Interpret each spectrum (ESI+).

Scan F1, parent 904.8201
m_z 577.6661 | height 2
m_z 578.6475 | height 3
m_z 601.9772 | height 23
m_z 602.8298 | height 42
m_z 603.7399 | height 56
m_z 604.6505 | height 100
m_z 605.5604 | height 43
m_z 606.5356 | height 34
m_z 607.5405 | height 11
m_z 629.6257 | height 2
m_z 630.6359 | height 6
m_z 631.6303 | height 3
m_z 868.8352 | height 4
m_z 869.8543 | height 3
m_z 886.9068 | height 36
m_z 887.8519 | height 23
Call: Ion formula probably C57H108NO6+. The selected precursor is its M+2 isotope peak. Eluted at 1684 s.

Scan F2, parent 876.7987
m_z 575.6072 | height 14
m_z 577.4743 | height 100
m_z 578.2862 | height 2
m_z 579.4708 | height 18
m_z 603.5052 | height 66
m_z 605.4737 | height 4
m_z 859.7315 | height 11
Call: The ion is C55H106NO6+. This scan alone may not settle the call. Eluted at 1690 s.

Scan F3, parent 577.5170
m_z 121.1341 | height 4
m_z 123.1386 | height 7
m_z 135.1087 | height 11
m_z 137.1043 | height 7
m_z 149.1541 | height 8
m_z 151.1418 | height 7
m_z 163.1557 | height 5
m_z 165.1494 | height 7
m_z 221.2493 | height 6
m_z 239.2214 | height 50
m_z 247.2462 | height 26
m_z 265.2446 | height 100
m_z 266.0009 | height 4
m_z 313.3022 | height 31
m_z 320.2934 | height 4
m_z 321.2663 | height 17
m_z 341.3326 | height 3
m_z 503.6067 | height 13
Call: The ion is C37H69O4+. This scan alone may not settle the call. Some main peaks are unassigned, so the spectrum may be mixed. Eluted at 1686 s.

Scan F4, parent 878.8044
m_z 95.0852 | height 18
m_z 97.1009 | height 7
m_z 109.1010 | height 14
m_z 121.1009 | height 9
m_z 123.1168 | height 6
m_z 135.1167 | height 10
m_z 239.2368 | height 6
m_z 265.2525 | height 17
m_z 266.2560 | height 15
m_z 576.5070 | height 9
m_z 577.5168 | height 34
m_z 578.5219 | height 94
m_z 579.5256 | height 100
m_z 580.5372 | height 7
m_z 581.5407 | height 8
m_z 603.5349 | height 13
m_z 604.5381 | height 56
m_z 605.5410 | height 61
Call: The ion is C55H106NO6+. The selected precursor is its M+2 isotope peak. Eluted at 1683 s.

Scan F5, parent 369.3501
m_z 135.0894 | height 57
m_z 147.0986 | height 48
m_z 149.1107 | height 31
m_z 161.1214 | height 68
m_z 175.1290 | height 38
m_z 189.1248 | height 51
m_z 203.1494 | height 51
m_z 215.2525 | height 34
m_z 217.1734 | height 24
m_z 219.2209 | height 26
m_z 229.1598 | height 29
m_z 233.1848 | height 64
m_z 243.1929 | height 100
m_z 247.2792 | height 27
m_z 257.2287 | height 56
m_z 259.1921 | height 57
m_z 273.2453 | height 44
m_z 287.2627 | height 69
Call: The ion is C27H45+. This scan alone may not settle the call. Some main peaks are unassigned, so the spectrum may be mixed. Eluted at 1685 s.

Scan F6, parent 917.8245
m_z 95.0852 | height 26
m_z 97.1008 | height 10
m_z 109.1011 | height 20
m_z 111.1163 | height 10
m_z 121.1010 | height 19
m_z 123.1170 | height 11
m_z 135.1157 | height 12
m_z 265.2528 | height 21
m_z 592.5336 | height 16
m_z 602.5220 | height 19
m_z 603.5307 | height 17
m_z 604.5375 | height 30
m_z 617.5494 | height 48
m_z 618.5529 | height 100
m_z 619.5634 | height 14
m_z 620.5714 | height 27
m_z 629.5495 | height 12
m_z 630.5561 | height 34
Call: Ion formula probably C57H109N2O6+. This scan alone may not settle the call. Eluted at 1686 s.
Assigned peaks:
- 95.0852: C7H11+
- 97.1008: C7H13+
- 109.1011: C8H13+
- 111.1163: C8H15+
- 121.1010: C9H13+
- 123.1170: C9H15+
- 265.2528: C18H33O+
- 603.5307: C34H71N2O6+
- 617.5494: C40H73O4+
- 629.5495: C41H73O4+

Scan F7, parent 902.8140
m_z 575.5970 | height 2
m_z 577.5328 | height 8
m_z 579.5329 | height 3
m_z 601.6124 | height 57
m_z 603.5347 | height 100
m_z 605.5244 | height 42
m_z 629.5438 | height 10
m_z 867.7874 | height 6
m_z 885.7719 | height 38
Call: Ion formula probably C57H108NO6+. Class: Glycerolipids. Eluted at 1690 s.
Assigned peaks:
- 603.5347: C39H71O4+

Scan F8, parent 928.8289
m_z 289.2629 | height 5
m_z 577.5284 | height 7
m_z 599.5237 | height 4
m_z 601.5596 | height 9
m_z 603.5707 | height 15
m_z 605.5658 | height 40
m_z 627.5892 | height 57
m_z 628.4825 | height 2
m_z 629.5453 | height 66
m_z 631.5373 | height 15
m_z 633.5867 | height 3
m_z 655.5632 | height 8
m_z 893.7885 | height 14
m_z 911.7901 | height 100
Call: The ion is C59H110NO6+. This scan alone may not settle the call. Eluted at 1688 s.

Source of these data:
Organism: Homo sapiens
Extract: modified Folch chloroform/methanol
Method: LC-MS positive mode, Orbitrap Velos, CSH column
Material: plasma
Data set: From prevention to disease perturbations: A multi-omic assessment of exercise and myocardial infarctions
